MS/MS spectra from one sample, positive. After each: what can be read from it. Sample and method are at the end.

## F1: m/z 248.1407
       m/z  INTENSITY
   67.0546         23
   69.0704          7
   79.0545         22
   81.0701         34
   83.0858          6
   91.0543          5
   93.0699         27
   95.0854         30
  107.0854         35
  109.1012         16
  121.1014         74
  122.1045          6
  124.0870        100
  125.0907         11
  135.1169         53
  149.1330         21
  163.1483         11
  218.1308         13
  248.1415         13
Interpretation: Mass differences fit CH2O to 218.1308. Small ions: 149.1330 C11H17+, 135.1169 C10H15+, 124.0870 C6H10N3+, 121.1014 C9H13+, 109.1012 C8H13+, 107.0854 C8H11+, 95.0854 C7H11+, 93.0699 C7H9+, 83.0858 C6H11+, 81.0701 C6H9+, 79.0545 C6H7+, 69.0704 C5H9+, 67.0546 C5H7+. No confident formula. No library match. RT = 8.6 min

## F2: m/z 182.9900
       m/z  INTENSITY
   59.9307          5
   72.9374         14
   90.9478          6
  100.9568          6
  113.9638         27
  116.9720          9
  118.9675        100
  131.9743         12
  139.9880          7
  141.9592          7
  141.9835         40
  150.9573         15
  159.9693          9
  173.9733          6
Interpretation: Likely inorganic or metal-containing ion. RT = 8.5 min

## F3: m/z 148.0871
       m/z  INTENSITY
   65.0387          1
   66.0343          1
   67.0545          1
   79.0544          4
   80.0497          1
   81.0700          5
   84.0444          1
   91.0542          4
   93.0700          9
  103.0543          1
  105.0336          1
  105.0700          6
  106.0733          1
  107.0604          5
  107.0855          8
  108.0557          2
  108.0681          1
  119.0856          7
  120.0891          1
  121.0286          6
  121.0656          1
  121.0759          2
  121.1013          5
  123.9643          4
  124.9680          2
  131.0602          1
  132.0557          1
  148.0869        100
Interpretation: The ion is C8H10N3+. RT = 8.6 min

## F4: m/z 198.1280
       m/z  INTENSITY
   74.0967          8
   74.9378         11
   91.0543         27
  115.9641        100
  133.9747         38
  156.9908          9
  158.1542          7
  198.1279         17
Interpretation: The ion is C14H16N+. Some main peaks are unassigned, so the spectrum may be mixed. RT = 8.6 min

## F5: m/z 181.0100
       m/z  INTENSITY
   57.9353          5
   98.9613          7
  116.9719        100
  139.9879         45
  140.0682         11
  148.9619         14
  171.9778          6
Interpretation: Likely inorganic or metal-containing ion. RT = 8.6 min

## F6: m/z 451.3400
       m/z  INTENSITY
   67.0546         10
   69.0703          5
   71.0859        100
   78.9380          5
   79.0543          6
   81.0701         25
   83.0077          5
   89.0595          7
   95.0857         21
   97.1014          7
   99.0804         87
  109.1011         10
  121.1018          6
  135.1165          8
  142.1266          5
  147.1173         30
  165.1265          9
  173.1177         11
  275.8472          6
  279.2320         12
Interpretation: Tentative composition C27H47O5+. RT = 8.6 min.
Peak assignments: m/z 279.2320 C18H31O2+ | m/z 173.1177 C9H17O3+ | m/z 165.1265 C11H17O+ | m/z 147.1173 C11H15+ | m/z 135.1165 C10H15+ | m/z 121.1018 C9H13+ | m/z 109.1011 C8H13+ | m/z 99.0804 C6H11O+ | m/z 97.1014 C7H13+ | m/z 95.0857 C7H11+ | m/z 81.0701 C6H9+ | m/z 79.0543 C6H7+ | m/z 71.0859 C5H11+ | m/z 69.0703 C5H9+ | m/z 67.0546 C5H7+

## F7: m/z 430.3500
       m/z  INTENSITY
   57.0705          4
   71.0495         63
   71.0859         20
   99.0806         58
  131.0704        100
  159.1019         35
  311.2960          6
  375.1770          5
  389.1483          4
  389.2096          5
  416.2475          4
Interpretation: Tentative composition C22H49NNaO5+. Another ion of the same compound would help confirm this. RT = 8.6 min.
Peak assignments: m/z 311.2960 C20H39O2+ | m/z 159.1019 C8H15O3+ | m/z 131.0704 C6H11O3+ | m/z 99.0806 C6H11O+ | m/z 71.0859 C5H11+ | m/z 71.0495 C4H7O+ | m/z 57.0705 C4H9+

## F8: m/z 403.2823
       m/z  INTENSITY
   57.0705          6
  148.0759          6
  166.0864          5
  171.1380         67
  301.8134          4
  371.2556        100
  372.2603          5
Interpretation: Mass differences fit CH4O to 371.2556. Small ions: 171.1380 C10H19O2+, 57.0705 C4H9+. No confident formula. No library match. RT = 8.6 min

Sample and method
Source: Escherichia coli
MS platform: Q Exactive
Preparation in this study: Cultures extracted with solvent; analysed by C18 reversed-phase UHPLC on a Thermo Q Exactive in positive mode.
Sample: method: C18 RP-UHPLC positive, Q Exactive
Study: cheese cultures - Jan 2018
MassIVE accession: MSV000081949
